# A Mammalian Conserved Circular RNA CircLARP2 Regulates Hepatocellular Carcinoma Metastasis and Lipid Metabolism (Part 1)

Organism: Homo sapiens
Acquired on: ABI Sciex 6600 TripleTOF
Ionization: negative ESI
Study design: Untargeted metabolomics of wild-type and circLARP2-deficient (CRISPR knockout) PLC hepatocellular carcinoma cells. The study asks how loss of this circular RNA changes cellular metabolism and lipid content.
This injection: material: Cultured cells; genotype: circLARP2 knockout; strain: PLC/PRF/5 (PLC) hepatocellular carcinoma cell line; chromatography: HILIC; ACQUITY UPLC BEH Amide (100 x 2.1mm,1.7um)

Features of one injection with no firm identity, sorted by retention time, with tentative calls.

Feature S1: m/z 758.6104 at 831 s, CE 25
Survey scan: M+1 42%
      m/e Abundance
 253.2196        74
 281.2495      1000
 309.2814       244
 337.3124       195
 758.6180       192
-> Ion C43H85NO7P-, likely [M-H]- of C43H86NO7P; structure open. Class: Glycerophospholipids. (p = 0.86).
Fragment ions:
758.6180: C43H85NO7P- (precursor)
337.3124: C22H41O2-
309.2814: C20H37O2-
281.2495: C18H33O2-

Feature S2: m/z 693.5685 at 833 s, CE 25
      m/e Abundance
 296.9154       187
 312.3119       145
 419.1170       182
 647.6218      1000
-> Likely inorganic or metal-containing ion. (p = 0.65) The spectrum may be mixed.

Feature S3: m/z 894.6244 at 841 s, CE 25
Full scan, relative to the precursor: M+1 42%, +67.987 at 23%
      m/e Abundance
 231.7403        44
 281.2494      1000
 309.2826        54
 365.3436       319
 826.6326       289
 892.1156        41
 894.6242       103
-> A weak lead: PE 42:2, C47H90NO8P, [M-H+HCOONa]-. This ion alone may not settle the call. (p = 0.66).
Fragment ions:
894.6242: C48H90NNaO10P- (precursor)
365.3436: C24H45O2-
281.2494: C18H33O2-
